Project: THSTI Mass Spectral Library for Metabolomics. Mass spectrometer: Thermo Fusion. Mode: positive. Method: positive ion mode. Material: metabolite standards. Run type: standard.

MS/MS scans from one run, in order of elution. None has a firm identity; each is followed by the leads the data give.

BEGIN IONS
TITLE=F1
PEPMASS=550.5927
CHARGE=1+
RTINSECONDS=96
550.5907 100 C37H76NO+ precursor
343.0060 1
301.2861 2
284.3308 6 C19H42N+
267.2675 19 C18H35O+
112.8956 4
95.0854 3 C7H11+
85.1010 2 C6H13+
83.0855 2 C6H11+
81.0697 2 C6H9+
END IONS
Ion formula probably C37H76NO+. Estimated probability 0.81.
Structure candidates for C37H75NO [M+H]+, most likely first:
  heptatriacontanamide, CCCCCCCCCCCCCCCCCCCCCCCCCCCCCCCCCCCCC(N)=O: 0.12
  something else: 0.88

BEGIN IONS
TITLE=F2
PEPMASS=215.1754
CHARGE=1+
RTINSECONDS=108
215.1749 66 C11H23N2O2+ precursor
142.0860 100 C7H12NO2+ (loss of C4H11N)
123.1165 19 C9H15+ (loss of C2H8N2O2)
110.0600 17 C6H8NO+
99.0803 19 C6H11O+
96.9216 6
81.0698 4 C6H9+
END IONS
[M+H]+ of C11H22N2O2; best candidate, uncertain: methyl N-(2,2,6,6-tetramethylpiperidin-4-yl)carbamate, COC(=O)NC1CC(C)(C)NC(C)(C)C1. Estimated probability 0.56.
Structure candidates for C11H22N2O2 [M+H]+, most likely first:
  methyl N-(2,2,6,6-tetramethylpiperidin-4-yl)carbamate, COC(=O)NC1CC(C)(C)NC(C)(C)C1: 0.56
  something else: 0.44

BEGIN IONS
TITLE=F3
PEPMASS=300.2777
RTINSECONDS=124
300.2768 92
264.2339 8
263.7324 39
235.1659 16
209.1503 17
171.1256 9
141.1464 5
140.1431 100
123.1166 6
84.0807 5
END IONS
By mass alone: 84.0807 C5H10N+.

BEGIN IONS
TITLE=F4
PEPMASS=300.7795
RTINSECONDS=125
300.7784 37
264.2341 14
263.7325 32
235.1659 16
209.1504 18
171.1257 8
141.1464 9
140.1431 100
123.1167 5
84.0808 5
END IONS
Unknown.

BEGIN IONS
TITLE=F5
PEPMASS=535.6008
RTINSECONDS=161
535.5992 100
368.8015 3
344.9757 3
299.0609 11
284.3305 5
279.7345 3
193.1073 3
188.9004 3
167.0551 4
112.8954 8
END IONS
Likely siloxane background ion. This scan alone may not settle the call. Estimated probability 0.93.

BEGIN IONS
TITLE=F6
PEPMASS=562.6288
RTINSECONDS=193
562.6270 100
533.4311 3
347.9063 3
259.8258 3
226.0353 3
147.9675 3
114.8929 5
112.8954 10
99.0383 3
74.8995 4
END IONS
Likely inorganic or metal-containing ion. Estimated probability 0.65.

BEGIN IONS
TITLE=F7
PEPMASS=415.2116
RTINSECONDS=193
326.0428 5
319.9529 5
232.2679 5
148.8258 5
148.8184 10
148.8103 10
135.0799 6 C9H11O+
121.9140 6
119.0854 100 C9H11+
112.8955 20
END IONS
Ion formula probably C24H31O6+. Estimated probability 0.85.
Structure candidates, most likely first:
  CCc1ccc(C2OC3COC(c4ccc(CC)cc4)OC3C(C(O)CO)O2)cc1 as [M+H]+: 0.17
  Dimethyldibenzylidene sorbitol, Cc1ccc(C2OC3COC(c4ccc(C)c(C)c4)OC3C(C(O)CO)O2)cc1C as [M+H]+: 0.12
  Schizandrin, COc1cc2c(c(OC)c1OC)-c1c(cc(OC)c(OC)c1OC)CC(C)(O)C(C)C2 as [M+H-H2O]+: 0.11
  something else: 0.60

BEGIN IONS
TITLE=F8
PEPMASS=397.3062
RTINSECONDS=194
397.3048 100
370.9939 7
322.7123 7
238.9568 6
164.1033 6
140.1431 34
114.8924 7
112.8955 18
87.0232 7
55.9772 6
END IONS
Ion formula probably C22H41N2O4+.

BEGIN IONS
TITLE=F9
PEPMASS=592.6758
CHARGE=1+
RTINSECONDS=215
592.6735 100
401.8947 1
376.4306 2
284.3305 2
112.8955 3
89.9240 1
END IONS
Ion formula probably C41H86N+.

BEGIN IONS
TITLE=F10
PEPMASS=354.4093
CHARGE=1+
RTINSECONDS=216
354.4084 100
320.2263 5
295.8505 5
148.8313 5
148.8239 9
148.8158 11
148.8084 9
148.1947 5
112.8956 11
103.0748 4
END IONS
Ion formula probably C24H52N+.

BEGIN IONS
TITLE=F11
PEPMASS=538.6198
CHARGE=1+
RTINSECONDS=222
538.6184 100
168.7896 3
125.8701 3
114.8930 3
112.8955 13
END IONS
Likely inorganic or metal-containing ion. Estimated probability 0.65.

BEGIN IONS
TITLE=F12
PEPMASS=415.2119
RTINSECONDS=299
148.8244 7
148.8165 10
148.8087 11
147.1292 5
139.9140 6
119.0854 100 C9H11+
112.8957 19
96.9216 7
66.9404 5
END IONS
Ion formula probably C24H31O6+. Estimated probability 0.85.
Structure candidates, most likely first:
  Schizandrin, COc1cc2c(c(OC)c1OC)-c1c(cc(OC)c(OC)c1OC)CC(C)(O)C(C)C2 as [M+H-H2O]+: 0.30
  Dimethyldibenzylidene sorbitol, Cc1ccc(C2OC3COC(c4ccc(C)c(C)c4)OC3C(C(O)CO)O2)cc1C as [M+H]+: 0.08
  CCc1ccc(C2OC3COC(c4ccc(CC)cc4)OC3C(C(O)CO)O2)cc1 as [M+H]+: 0.03
  something else: 0.59

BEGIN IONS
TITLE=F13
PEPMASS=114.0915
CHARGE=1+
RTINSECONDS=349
114.0912 100 C6H12NO+ precursor
97.0645 3 C6H9O+ (loss of NH3)
96.0806 10 C6H10N+ (loss of H2O)
79.0542 14 C6H7+ (loss of H2O + NH3)
69.0698 6 C5H9+ (loss of CH3NO)
END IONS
Likely Caprolactam, OC1=NCCCCC1 (C6H11NO, [M+H]+). Estimated probability 0.71.
Structure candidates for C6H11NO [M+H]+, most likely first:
  Caprolactam, OC1=NCCCCC1: 0.71
  something else: 0.29

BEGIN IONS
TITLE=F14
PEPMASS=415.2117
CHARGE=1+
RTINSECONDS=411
306.0804 5
234.7317 6
208.9432 5
160.9008 6
148.8270 5
148.8190 8
148.8103 11
128.9529 8
119.0854 100 C9H11+
96.9217 6
END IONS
Ion formula probably C24H31O6+. Estimated probability 0.79.
Structure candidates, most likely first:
  Schizandrin, COc1cc2c(c(OC)c1OC)-c1c(cc(OC)c(OC)c1OC)CC(C)(O)C(C)C2 as [M+H-H2O]+: 0.30
  Dimethyldibenzylidene sorbitol, Cc1ccc(C2OC3COC(c4ccc(C)c(C)c4)OC3C(C(O)CO)O2)cc1C as [M+H]+: 0.10
  CCc1ccc(C2OC3COC(c4ccc(CC)cc4)OC3C(C(O)CO)O2)cc1 as [M+H]+: 0.04
  something else: 0.56

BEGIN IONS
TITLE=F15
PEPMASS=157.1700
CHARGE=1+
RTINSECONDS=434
157.1696 91 C9H21N2+ precursor
140.1431 100 C9H18N+ (loss of NH3)
84.0805 13 C5H10N+ (loss of C4H11N)
END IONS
Likely formula C9H20N2 ([M+H]+, ion C9H21N2+). Estimated probability 0.99.
Structure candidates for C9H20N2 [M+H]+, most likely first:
  4-Amino-2,2,6,6-tetramethylpyridine, CC1(C)CC(N)CC(C)(C)N1: 0.16
  something else: 0.84
